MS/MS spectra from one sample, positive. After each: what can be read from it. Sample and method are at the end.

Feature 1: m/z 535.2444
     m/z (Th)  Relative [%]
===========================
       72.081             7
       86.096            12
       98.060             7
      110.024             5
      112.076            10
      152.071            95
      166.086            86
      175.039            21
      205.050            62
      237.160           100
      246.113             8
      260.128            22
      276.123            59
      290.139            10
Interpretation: Tentative composition C30H35N2O7+. Another ion of the same compound would help confirm this. Confidence 0.61. tR 593 s.
Annotated peaks: 72.081 = C4H10N+; 86.096 = C5H12N+; 98.060 = C5H8NO+; 110.024 = C5H4NO2+; 112.076 = C6H10NO+; 152.071 = C8H10NO2+; 166.086 = C9H12NO2+; 175.039 = C10H7O3+; 205.050 = C11H9O4+; 237.160 = C13H21N2O2+; 246.113 = C14H16NO3+; 260.128 = C15H18NO3+; 276.123 = C15H18NO4+; 290.139 = C16H20NO4+

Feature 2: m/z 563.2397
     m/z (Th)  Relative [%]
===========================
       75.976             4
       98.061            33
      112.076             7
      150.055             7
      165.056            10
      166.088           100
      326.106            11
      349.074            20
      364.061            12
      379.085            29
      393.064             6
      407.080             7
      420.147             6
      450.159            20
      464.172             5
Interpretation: Tentative composition C31H35N2O8+. This scan alone may not settle the call. tR 594 s.

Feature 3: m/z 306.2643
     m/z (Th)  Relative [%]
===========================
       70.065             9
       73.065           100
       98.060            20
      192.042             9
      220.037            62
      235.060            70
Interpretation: By mass alone: 98.060 C5H8NO+, 73.065 C4H9O+, 70.065 C4H8N+. tR 595 s.

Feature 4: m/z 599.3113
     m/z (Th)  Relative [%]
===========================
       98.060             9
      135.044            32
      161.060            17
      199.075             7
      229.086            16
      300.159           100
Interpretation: Tentative composition C36H43N2O6+. Confidence 0.70. tR 596 s.
Annotated peaks: 98.060 = C5H8NO+; 135.044 = C8H7O2+; 161.060 = C10H9O2+; 199.075 = C13H11O2+; 229.086 = C14H13O3+; 300.159 = C18H22NO3+

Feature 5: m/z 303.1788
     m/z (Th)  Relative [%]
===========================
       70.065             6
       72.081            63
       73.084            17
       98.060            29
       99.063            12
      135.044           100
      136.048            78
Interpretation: [M+H]+ of C18H23NO3; best candidate, uncertain: Piperamide-C7:1, O=C(CCCCC=Cc1ccc2c(c1)OCO2)N1CCCC1. Likely class: Benzodioxoles. What was isolated is the M+1 isotope of that ion. Confidence 0.57. tR 598 s.

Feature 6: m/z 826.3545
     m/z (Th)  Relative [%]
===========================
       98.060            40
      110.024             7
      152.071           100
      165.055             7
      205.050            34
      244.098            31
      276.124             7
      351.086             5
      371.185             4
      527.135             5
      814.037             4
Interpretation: By mass alone: 152.071 C8H10NO2+, 110.024 C5H4NO2+, 98.060 C5H8NO+. tR 600 s.

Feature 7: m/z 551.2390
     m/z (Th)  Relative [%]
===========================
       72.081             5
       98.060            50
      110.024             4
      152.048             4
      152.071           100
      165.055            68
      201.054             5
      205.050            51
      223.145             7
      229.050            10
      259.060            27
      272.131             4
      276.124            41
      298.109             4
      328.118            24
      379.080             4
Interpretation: Likely formula C30H34N2O8 ([M+H]+, ion C30H35N2O8+). Confidence 0.85. tR 600 s.
Annotated peaks: 72.081 = C4H10N+; 98.060 = C5H8NO+; 110.024 = C5H4NO2+; 152.071 = C8H10NO2+; 165.055 = C9H9O3+; 201.054 = C12H9O3+; 205.050 = C11H9O4+; 229.050 = C13H9O4+; 259.060 = C14H11O5+; 276.124 = C15H18NO4+; 328.118 = C18H18NO5+; 379.080 = C21H15O7+
Candidates for C30H34N2O8 [M+H]+, with the chance of each: 0.24 COc1cc2c(cc1C1C(C(=O)N3CCCC3)C(c3cc4c(cc3OC)OCO4)C1C(=O)N1CCCC1)OCO2; 0.05 COc1cc(C2C(C(=O)N3CCCC3)C(C(=O)N3CCCC3)C2c2cc(OC)c3c(c2)OCO3)cc2c1OCO2 (in silico); 0.04 COc1cc(C2C(C(=O)N3CCCC3)C(c3cc(OC)c4c(c3)OCO4)C2C(=O)N2CCCC2)cc2c1OCO2 (in silico); 0.67 other

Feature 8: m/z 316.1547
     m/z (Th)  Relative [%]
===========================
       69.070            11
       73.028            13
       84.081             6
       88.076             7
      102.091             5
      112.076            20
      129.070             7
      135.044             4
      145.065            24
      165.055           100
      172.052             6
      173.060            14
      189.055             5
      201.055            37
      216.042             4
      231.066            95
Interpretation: Tentatively COc1cc2c(cc1C=CC=CC(=O)N1CCCCC1)OCO2 or a related isomer (C18H21NO4, [M+H]+). Likely class: Benzodioxoles. Confidence 0.52. tR 601 s.
Annotated peaks: 69.070 = C5H9+; 73.028 = C3H5O2+; 84.081 = C5H10N+; 88.076 = C4H10NO+; 102.091 = C5H12NO+; 112.076 = C6H10NO+; 129.070 = C10H9+; 135.044 = C8H7O2+; 145.065 = C10H9O+; 165.055 = C9H9O3+; 173.060 = C11H9O2+; 189.055 = C11H9O3+; 201.055 = C12H9O3+; 231.066 = C13H11O4+ loss of C5H11N
Candidates for C18H21NO4 [M+H]+, with the chance of each: 0.39 COc1cc2c(cc1C=CC=CC(=O)N1CCCCC1)OCO2; 0.61 other

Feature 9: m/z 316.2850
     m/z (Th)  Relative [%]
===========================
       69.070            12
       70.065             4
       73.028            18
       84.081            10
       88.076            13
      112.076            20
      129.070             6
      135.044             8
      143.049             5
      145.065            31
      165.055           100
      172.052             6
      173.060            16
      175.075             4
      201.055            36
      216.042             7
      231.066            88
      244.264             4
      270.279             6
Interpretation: Tentative composition C18H38NO3+. tR 601 s.

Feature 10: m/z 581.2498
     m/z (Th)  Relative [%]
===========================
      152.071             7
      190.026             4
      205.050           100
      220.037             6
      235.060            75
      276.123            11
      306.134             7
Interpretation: Tentatively COc1cc2c(cc1C1C(C(=O)N3CCCC3)C(c3cc4c(c(OC)c3OC)OCO4)C1C(=O)N1CCCC1)OCO2 or a related isomer (C31H36N2O9, [M+H]+). Confidence 0.52. tR 602 s.
Annotated peaks: 152.071 = C8H10NO2+; 205.050 = C11H9O4+; 235.060 = C12H11O5+; 276.123 = C15H18NO4+; 306.134 = C16H20NO5+
Candidates for C31H36N2O9 [M+H]+, with the chance of each: 0.46 COc1cc2c(cc1C1C(C(=O)N3CCCC3)C(c3cc4c(c(OC)c3OC)OCO4)C1C(=O)N1CCCC1)OCO2; 0.54 other

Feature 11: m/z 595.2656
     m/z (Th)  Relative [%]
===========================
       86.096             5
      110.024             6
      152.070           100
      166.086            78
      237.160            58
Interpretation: By mass alone: 152.070 C8H10NO2+, 110.024 C5H4NO2+, 86.096 C5H12N+. Formula candidates: C32H39N2O9+ (score 0.28, explains 100%). tR 602 s.

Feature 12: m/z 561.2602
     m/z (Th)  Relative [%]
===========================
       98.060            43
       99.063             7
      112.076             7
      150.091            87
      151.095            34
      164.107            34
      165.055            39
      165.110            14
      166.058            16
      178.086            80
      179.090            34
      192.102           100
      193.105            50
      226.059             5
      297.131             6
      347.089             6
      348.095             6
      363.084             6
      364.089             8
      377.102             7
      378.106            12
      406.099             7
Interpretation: Likely formula C32H36N2O7 ([M+H]+, ion C32H37N2O7+). Likely class: Benzodioxoles. This scan alone may not settle the call. Confidence 0.87. tR 602 s.
Annotated peaks: 98.060 = C5H8NO+; 112.076 = C6H10NO+; 150.091 = C9H12NO+; 164.107 = C10H14NO+; 165.055 = C9H9O3+; 178.086 = C10H12NO2+; 192.102 = C11H14NO2+; 377.102 = C22H17O6+

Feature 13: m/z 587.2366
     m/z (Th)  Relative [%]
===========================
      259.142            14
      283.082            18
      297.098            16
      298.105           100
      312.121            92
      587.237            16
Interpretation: Formula candidates: C31H36N2NaO8+ (score 0.32, explains 100%). tR 603 s.

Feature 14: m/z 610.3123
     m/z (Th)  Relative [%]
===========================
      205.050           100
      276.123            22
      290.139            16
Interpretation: Formula candidates: C33H44N3O8+ (score 0.13, explains 100%). tR 603 s.

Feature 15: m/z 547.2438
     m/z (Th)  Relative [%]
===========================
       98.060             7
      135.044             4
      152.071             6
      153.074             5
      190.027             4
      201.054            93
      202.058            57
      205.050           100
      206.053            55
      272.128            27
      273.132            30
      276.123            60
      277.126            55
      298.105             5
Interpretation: By mass alone: 152.071 C8H10NO2+, 98.060 C5H8NO+. tR 606 s.

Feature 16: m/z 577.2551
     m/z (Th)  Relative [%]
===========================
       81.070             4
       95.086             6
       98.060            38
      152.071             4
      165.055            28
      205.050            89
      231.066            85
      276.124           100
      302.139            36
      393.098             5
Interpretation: By mass alone: 98.060 C5H8NO+, 95.086 C7H11+. Formula candidates: C32H37N2O8+ (score 0.20, explains 100%). tR 609 s.

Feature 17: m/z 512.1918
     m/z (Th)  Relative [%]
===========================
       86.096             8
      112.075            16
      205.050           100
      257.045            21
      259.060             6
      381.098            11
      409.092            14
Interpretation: By mass alone: 112.075 C6H10NO+, 86.096 C5H12N+. tR 609 s.

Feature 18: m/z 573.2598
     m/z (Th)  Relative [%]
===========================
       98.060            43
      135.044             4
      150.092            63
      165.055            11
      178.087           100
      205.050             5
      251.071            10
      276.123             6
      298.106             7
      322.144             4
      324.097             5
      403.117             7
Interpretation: Likely formula C33H36N2O7 ([M+H]+, ion C33H37N2O7+). This scan alone may not settle the call. Confidence 0.78. tR 610 s.
Annotated peaks: 98.060 = C5H8NO+; 135.044 = C8H7O2+; 150.092 = C9H12NO+; 165.055 = C9H9O3+; 178.087 = C10H12NO2+; 205.050 = C11H9O4+; 251.071 = C16H11O3+; 276.123 = C15H18NO4+; 322.144 = C20H20NO3+; 403.117 = C24H19O6+

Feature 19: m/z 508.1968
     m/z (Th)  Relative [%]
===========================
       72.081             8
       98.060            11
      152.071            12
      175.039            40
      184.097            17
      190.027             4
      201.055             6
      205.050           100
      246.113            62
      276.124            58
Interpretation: Formula candidates: C28H30NO8+ (score 0.90, explains 89%). If right, neutral C28H29NO8, [M+H]+. Assuming C28H30NO8+: fragments: 276.124 C15H18NO4+, 246.113 C14H16NO3+, 205.050 C11H9O4+, 201.055 C12H9O3+, 184.097 C9H14NO3+, 175.039 C10H7O3+, 152.071 C8H10NO2+, 98.060 C5H8NO+, 72.081 C4H10N+. tR 613 s.

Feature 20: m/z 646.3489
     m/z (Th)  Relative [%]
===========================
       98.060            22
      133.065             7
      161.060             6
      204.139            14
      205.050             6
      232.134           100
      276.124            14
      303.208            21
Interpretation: By mass alone: 98.060 C5H8NO+. Formula candidates: C37H48N3O7+ (score 0.11, explains 100%). tR 618 s.

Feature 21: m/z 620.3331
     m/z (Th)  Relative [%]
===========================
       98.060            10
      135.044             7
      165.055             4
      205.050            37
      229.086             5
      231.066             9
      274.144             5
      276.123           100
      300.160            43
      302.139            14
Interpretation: By mass alone: 98.060 C5H8NO+. Formula candidates: C35H46N3O7+ (score 0.13, explains 100%). tR 624 s.

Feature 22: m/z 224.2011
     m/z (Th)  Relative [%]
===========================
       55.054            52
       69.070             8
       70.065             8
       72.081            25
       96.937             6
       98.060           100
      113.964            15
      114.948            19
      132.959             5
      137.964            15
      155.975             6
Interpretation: Tentatively the lipid FA 10:1 amide of pyrrolidine (C14H25NO, [M+H]+). Confidence 0.59. tR 626 s.
Annotated peaks: 55.054 = C4H7+; 69.070 = C5H9+; 70.065 = C4H8N+; 72.081 = C4H10N+; 98.060 = C5H8NO+

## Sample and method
Organism: Piper
Instrument: Orbitrap ID-X
Study design: Twenty-seven Piper species were profiled by untargeted LC-HRMS to survey their chemistry, especially alkaloids. Leaf extracts were analysed in data-dependent acquisition mode. Each run is a different species.
Preparation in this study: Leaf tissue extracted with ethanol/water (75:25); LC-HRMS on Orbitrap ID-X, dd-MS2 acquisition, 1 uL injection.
Sample metadata: extract: ethanol/water 75:25; material: leaf; method: LC-HRMS Orbitrap ID-X, dd-MS2, 1 uL injection
Title: Piper Plants LC-HRMS Screening
